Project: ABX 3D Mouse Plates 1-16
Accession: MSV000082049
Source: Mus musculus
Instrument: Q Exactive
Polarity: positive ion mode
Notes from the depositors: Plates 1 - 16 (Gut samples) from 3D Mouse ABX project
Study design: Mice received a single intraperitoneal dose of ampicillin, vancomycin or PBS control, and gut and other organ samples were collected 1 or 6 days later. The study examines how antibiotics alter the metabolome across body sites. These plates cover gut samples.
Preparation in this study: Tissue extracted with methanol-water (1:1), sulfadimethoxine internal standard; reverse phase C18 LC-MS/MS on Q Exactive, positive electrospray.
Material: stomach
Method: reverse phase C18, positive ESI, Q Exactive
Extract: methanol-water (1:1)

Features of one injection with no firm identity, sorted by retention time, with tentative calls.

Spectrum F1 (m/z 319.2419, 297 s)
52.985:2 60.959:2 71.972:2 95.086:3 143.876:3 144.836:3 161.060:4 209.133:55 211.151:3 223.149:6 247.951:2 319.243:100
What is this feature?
Best ion formula, uncertain: C24H31+. A better scan would help confirm this. (p = 0.74).
Peaks: m/z 95.086 C7H11+ | m/z 209.133 C16H17+ | m/z 223.149 C17H19+ loss of C7H12 | m/z 319.243 C24H31+ precursor

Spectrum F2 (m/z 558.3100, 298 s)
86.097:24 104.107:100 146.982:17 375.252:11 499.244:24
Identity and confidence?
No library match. No confident formula. Fragments with one fitting formula: 104.107 C5H14NO+, 86.097 C5H12N+. Possible markers: 104.107 (choline), 86.097 (leucine or isoleucine immonium).

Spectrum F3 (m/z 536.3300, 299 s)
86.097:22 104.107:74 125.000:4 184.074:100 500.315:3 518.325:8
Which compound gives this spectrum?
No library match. No confident formula. Fragments with one fitting formula: 104.107 C5H14NO+, 86.097 C5H12N+. Possible markers: 104.107 (choline).

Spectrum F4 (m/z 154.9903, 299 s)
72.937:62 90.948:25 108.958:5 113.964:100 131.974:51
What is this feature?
Reads as inorganic or metal-containing ion. (p = 0.80)

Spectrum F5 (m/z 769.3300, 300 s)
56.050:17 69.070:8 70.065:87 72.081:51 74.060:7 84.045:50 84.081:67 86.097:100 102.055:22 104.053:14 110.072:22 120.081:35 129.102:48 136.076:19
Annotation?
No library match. No confident formula. Fragments with one fitting formula: 136.076 C8H10NO+, 129.102 C6H13N2O+, 120.081 C8H10N+, 110.072 C5H8N3+, 102.055 C4H8NO2+, 86.097 C5H12N+, 84.081 C5H10N+, 84.045 C4H6NO+, 74.060 C3H8NO+, 72.081 C4H10N+, 70.065 C4H8N+, 69.070 C5H9+, 56.050 C3H6N+. Possible markers: 136.076 (tyrosine immonium), 120.081 (phenylalanine immonium), 110.072 (histidine immonium).

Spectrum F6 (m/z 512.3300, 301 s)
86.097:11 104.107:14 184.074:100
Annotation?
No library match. No confident formula. Fragments with one fitting formula: 104.107 C5H14NO+, 86.097 C5H12N+.

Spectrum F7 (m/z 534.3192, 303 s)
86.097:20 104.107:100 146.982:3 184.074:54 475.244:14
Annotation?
Tentatively the lipid LPC 16:0;O (C24H50NO8P, [M+Na]+). (p = 0.95).
Peaks: m/z 86.097 C5H12N+ | m/z 104.107 C5H14NO+ | m/z 475.244 C21H41NaO8P+ loss of C3H9N

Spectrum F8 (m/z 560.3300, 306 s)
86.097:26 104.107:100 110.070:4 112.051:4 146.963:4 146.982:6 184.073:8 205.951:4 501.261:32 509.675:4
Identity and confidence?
Probably LPC 18:1;O, C26H52NO8P, as [M+Na]+. (p = 0.87).
Peaks: m/z 86.097 C5H12N+ | m/z 104.107 C5H14NO+ | m/z 146.982 C2H5NaO4P+ | m/z 501.261 C23H43NaO8P+ loss of C3H9N

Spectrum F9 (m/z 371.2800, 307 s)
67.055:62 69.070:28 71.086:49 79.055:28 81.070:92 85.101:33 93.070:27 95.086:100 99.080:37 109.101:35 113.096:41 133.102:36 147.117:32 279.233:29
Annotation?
C21H39O5+; most likely C21H38O5 as [M+H]+. No structure assigned. (p = 0.72).
Peaks: m/z 67.055 C5H7+ | m/z 69.070 C5H9+ | m/z 71.086 C5H11+ | m/z 79.055 C6H7+ | m/z 81.070 C6H9+ | m/z 85.101 C6H13+ | m/z 93.070 C7H9+ | m/z 95.086 C7H11+ | m/z 99.080 C6H11O+ | m/z 109.101 C8H13+ | m/z 113.096 C7H13O+ | m/z 133.102 C10H13+ | m/z 147.117 C11H15+ | m/z 279.233 C18H31O2+ loss of C3H8O3

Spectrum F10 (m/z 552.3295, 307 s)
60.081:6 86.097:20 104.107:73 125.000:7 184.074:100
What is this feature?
Tentatively the lipid LPC 18:2;O2 (C26H50NO9P, [M+H]+). (p = 0.91).
Peaks: m/z 60.081 C3H10N+ | m/z 86.097 C5H12N+ | m/z 104.107 C5H14NO+ | m/z 125.000 C2H6O4P+ | m/z 184.074 C5H15NO4P+

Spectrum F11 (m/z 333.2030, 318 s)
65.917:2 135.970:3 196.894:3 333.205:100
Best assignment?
Best ion formula, uncertain: C18H30NaO4+. A better scan would help confirm this.

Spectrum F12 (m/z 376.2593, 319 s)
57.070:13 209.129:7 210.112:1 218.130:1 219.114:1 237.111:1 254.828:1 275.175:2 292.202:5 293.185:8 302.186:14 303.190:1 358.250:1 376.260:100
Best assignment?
[M+H]+ of C21H33N3O3, probably CC(C)(C)C(=O)Nc1cc(NC(=O)C(C)(C)C)cc(NC(=O)C(C)(C)C)c1. (p = 0.75).
Candidates for C21H33N3O3 [M+H]+, with the chance of each: CC(C)(C)C(=O)Nc1cc(NC(=O)C(C)(C)C)cc(NC(=O)C(C)(C)C)c1 (75%) | none of these (25%)
Peaks: m/z 57.070 C4H9+ | m/z 209.129 C11H17N2O2+ | m/z 210.112 C11H16NO3+ | m/z 218.130 C12H16N3O+ | m/z 219.114 C12H15N2O2+ | m/z 237.111 C11H15N3O3+• | m/z 275.175 C16H23N2O2+ | m/z 292.202 C16H26N3O2+ loss of C5H8O | m/z 302.186 C17H24N3O2+ loss of C4H10O | m/z 358.250 C21H32N3O2+ loss of H2O | m/z 376.260 C21H34N3O3+ precursor

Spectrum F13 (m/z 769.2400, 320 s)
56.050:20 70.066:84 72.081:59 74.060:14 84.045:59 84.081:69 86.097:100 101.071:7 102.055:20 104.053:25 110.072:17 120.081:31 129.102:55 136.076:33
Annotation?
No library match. No confident formula. Fragments with one fitting formula: 136.076 C8H10NO+, 129.102 C6H13N2O+, 120.081 C8H10N+, 110.072 C5H8N3+, 102.055 C4H8NO2+, 101.071 C4H9N2O+, 86.097 C5H12N+, 84.081 C5H10N+, 84.045 C4H6NO+, 74.060 C3H8NO+, 72.081 C4H10N+, 70.066 C4H8N+, 56.050 C3H6N+. Possible markers: 136.076 (tyrosine immonium), 120.081 (phenylalanine immonium), 110.072 (histidine immonium).

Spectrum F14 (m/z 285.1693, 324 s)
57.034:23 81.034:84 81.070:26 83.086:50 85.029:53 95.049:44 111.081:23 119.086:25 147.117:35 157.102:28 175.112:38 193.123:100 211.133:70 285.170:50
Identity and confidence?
C15H25O5+; most likely C15H24O5 as [M+H]+. No structure assigned. (p = 0.73).
Candidates for C15H24O5 [M+H]+, with the chance of each: O=C(CCCCCCCc1ccco1)OCC(O)CO (in silico) (11%) | CCC=CCC1C(=O)CCC1CC(=O)OCC(O)CO (10%) | none of these (79%)
Peaks: m/z 57.034 C3H5O+ | m/z 81.034 C5H5O+ | m/z 81.070 C6H9+ | m/z 83.086 C6H11+ | m/z 85.029 C4H5O2+ | m/z 95.049 C6H7O+ | m/z 111.081 C7H11O+ | m/z 119.086 C9H11+ | m/z 147.117 C11H15+ | m/z 157.102 C12H13+ | m/z 175.112 C12H15O+ | m/z 193.123 C12H17O2+ loss of C3H8O3 | m/z 211.133 C12H19O3+ loss of C3H6O2 | m/z 285.170 C15H25O5+ precursor

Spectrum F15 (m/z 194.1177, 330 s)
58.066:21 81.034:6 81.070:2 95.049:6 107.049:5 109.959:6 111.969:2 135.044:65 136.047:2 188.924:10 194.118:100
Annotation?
[M]+ of C11H16NO2; best candidate, uncertain: (4-carboxyphenyl)methyl-trimethylazanium, C[N+](C)(C)Cc1ccc(C(=O)O)cc1. (p = 0.54).
Candidates for C11H16NO2 [M]+, with the chance of each: (4-carboxyphenyl)methyl-trimethylazanium, C[N+](C)(C)Cc1ccc(C(=O)O)cc1 (54%) | (3-carboxyphenyl)methyl-trimethylazanium, C[N+](C)(C)Cc1cccc(C(=O)O)c1 (6%) | none of these (40%)
Peaks: m/z 58.066 C3H8N+ | m/z 81.034 C5H5O+ | m/z 95.049 C6H7O+ loss of C5H9NO | m/z 107.049 C7H7O+ loss of C4H9NO | m/z 135.044 C8H7O2+ loss of C3H9N | m/z 194.118 C11H16NO2+ precursor

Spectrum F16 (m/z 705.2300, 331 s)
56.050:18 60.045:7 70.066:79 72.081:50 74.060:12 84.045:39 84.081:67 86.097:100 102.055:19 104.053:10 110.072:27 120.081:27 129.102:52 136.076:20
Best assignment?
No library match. Formula candidates: C36H37N2O13+ (score 0.12, explains 83%). Fragments with one fitting formula: 136.076 C8H10NO+, 120.081 C8H10N+, 102.055 C4H8NO2+, 86.097 C5H12N+, 84.081 C5H10N+, 84.045 C4H6NO+, 74.060 C3H8NO+, 72.081 C4H10N+, 70.066 C4H8N+, 60.045 C2H6NO+, 56.050 C3H6N+. Possible markers: 136.076 (tyrosine immonium), 120.081 (phenylalanine immonium), 86.097 (leucine or isoleucine immonium).

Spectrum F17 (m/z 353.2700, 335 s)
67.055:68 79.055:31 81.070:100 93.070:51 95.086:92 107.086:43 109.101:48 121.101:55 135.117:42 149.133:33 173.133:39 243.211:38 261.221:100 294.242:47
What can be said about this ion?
Tentatively the lipid MG 18:3 (C21H36O4, [M+H]+). (p = 0.57).
Peaks: m/z 67.055 C5H7+ | m/z 79.055 C6H7+ | m/z 81.070 C6H9+ | m/z 93.070 C7H9+ | m/z 95.086 C7H11+ | m/z 107.086 C8H11+ | m/z 109.101 C8H13+ | m/z 121.101 C9H13+ | m/z 135.117 C10H15+ | m/z 149.133 C11H17+ | m/z 173.133 C13H17+ | m/z 243.211 C18H27+ | m/z 261.221 C18H29O+ loss of C3H8O3

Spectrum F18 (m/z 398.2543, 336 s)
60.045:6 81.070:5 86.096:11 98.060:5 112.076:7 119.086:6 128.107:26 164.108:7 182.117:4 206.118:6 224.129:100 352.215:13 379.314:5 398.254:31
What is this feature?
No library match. Formula candidates: C21H36NO6+ (score 0.70, explains 86%). If C21H36NO6+: peaks explained: 224.129 C12H18NO3+, 206.118 C12H16NO2+, 182.117 C10H16NO2+, 164.108 C10H14NO+, 119.086 C9H11+, 81.070 C6H9+.

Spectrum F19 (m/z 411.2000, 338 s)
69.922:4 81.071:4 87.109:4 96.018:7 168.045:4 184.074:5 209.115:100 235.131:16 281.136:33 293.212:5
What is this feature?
Best ion formula, uncertain: C19H32NaO8+. Class: Fatty Acyls. (p = 0.61).
Candidates for C19H32O8 [M+Na]+, with the chance of each: CCC1C=CC(C2CC(C(CCCCCCCC(=O)OC)OO)OO2)OO1 (11%) | CC=CC1CC(C2CC(C(CCCCCCCC(=O)OC)OO)OO2)OO1 (8%) | CCC(OO)C1CC(C2CC(C=CCCCCCCC(=O)OC)OO2)OO1 (4%) | CCC(OO)C1CC(C2C=CC(CCCCCCCC(=O)OC)OO2)OO1 (4%) | none of these (73%)
Peaks: m/z 209.115 C10H18NaO3+ | m/z 235.131 C12H20NaO3+ | m/z 281.136 C13H22NaO5+ | m/z 293.212 C18H29O3+

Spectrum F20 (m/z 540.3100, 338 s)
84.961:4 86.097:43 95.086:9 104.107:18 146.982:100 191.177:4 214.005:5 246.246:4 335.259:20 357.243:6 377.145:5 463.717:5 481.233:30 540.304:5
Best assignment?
Tentatively the lipid LPC 18:3 (C26H48NO7P, [M+Na]+). (p = 0.63).
Peaks: m/z 86.097 C5H12N+ | m/z 95.086 C7H11+ | m/z 104.107 C5H14NO+ | m/z 146.982 C2H5NaO4P+ | m/z 335.259 C21H35O3+ | m/z 357.243 C23H33O3+ | m/z 481.233 C23H39NaO7P+ loss of C3H9N | m/z 540.304 C26H48NNaO7P+ precursor

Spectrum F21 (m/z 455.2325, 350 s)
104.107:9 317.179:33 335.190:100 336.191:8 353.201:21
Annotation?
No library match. Formula candidates: C21H35N4O5S+ (score 0.20, explains 78%). Fragments with one fitting formula: 104.107 C5H14NO+.

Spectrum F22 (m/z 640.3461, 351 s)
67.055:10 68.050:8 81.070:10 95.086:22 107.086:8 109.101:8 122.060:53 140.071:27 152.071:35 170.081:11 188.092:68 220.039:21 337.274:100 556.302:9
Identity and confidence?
C29H55NO12P+; most likely C29H54NO12P as [M+H]+. No structure assigned. (p = 0.90).
Candidates for C29H54NO12P [M+H]+, with the chance of each: CCCCCC=CCC=CCCCCCCCC(=O)OCC(O)COP(=O)(O)OCCNCC1(O)OCC(O)C(O)C1O (39%) | CCCCCC=CCC=CCCCCCCCC(=O)OC(CO)COP(=O)(O)OCCNCC1(O)OCC(O)C(O)C1O (27%) | Hexosyl LPE 18:2, CCCCCC=CCC=CCCCCCCCC(=O)OC(CO)COP(=O)(O)OCCNC1OC(CO)C(O)C(O)C1O (6%) | none of these (28%)
Peaks: m/z 67.055 C5H7+ | m/z 68.050 C4H6N+ | m/z 81.070 C6H9+ | m/z 95.086 C7H11+ | m/z 107.086 C8H11+ | m/z 109.101 C8H13+ | m/z 122.060 C7H8NO+ | m/z 140.071 C7H10NO2+ | m/z 152.071 C8H10NO2+ | m/z 170.081 C8H12NO3+ | m/z 188.092 C8H14NO4+ | m/z 337.274 C21H37O3+

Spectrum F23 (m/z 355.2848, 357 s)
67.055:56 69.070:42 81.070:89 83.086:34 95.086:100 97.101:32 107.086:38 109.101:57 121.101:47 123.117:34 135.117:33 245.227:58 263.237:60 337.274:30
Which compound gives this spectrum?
C21H39O4+; most likely C21H38O4 as [M+H]+. No structure assigned. (p = 0.96).
Peaks: m/z 67.055 C5H7+ | m/z 69.070 C5H9+ | m/z 81.070 C6H9+ | m/z 83.086 C6H11+ | m/z 95.086 C7H11+ | m/z 97.101 C7H13+ | m/z 107.086 C8H11+ | m/z 109.101 C8H13+ | m/z 121.101 C9H13+ | m/z 123.117 C9H15+ | m/z 135.117 C10H15+ | m/z 245.227 C18H29+ | m/z 263.237 C18H31O+ loss of C3H8O3 | m/z 337.274 C21H37O3+ loss of H2O

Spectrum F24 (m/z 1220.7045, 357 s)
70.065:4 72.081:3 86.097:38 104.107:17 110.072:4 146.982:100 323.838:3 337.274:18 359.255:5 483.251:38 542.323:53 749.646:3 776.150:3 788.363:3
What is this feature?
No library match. No confident formula. Fragments with one fitting formula: 104.107 C5H14NO+, 86.097 C5H12N+. Possible markers: 104.107 (choline), 86.097 (leucine or isoleucine immonium).

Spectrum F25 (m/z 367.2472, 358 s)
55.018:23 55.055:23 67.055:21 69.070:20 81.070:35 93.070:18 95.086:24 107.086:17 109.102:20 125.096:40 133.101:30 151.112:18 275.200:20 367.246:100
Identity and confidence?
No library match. Formula candidates: C21H35O5+ (score 0.68, explains 96%). If C21H35O5+: fragment formulas: 275.200 C18H27O2+, 151.112 C10H15O+, 133.101 C10H13+, 125.096 C8H13O+, 109.102 C8H13+, 107.086 C8H11+, 95.086 C7H11+, 93.070 C7H9+, 81.070 C6H9+, 69.070 C5H9+, 67.055 C5H7+, 55.055 C4H7+, 55.018 C3H3O+.

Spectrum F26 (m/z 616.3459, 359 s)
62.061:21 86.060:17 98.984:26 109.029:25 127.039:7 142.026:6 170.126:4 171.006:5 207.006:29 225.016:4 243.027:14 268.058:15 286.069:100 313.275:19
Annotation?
Best ion formula, uncertain: C27H55NO12P+. (p = 0.86).
Peaks: m/z 62.061 C2H8NO+ | m/z 86.060 C4H8NO+ | m/z 98.984 H4O4P+ | m/z 109.029 C6H5O2+ | m/z 127.039 C6H7O3+ | m/z 142.026 C2H9NO4P+ | m/z 171.006 C3H8O6P+ | m/z 207.006 C6H8O6P+ | m/z 225.016 C6H10O7P+ | m/z 243.027 C6H12O8P+ | m/z 268.058 C8H15NO7P+ | m/z 286.069 C8H17NO8P+ | m/z 313.275 C19H37O3+

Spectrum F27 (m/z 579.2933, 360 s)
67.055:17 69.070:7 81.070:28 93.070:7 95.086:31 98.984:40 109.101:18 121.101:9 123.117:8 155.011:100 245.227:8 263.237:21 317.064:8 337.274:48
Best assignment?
Best ion formula, uncertain: C27H48O11P+. (p = 0.81).
Peaks: m/z 67.055 C5H7+ | m/z 69.070 C5H9+ | m/z 81.070 C6H9+ | m/z 93.070 C7H9+ | m/z 95.086 C7H11+ | m/z 98.984 H4O4P+ | m/z 109.101 C8H13+ | m/z 121.101 C9H13+ | m/z 123.117 C9H15+ | m/z 155.011 C3H8O5P+ | m/z 245.227 C18H29+ | m/z 263.237 C18H31O+ | m/z 317.064 C9H18O10P+ | m/z 337.274 C21H37O3+

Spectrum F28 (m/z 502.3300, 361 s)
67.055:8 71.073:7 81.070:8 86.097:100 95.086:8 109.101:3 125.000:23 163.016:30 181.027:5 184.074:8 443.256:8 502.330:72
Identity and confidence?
C26H49NO6P+; most likely C26H48NO6P as [M+H]+. No structure assigned. Class: Glycerophospholipids. (p = 0.73).
Peaks: m/z 67.055 C5H7+ | m/z 81.070 C6H9+ | m/z 86.097 C5H12N+ | m/z 95.086 C7H11+ | m/z 125.000 C2H6O4P+ | m/z 163.016 C5H8O4P+ | m/z 181.027 C5H10O5P+ | m/z 184.074 C5H15NO4P+ | m/z 443.256 C23H40O6P+ loss of C3H9N | m/z 502.330 C26H49NO6P+ precursor

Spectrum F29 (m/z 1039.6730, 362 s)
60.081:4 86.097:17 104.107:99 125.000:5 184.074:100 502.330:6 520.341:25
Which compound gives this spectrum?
Best ion formula, uncertain: C52H101N2O14P2+. Class: Glycerophospholipids. (p = 0.80).
Peaks: m/z 60.081 C3H10N+ | m/z 86.097 C5H12N+ | m/z 104.107 C5H14NO+ | m/z 125.000 C2H6O4P+ | m/z 184.074 C5H15NO4P+ | m/z 502.330 C26H49NO6P+
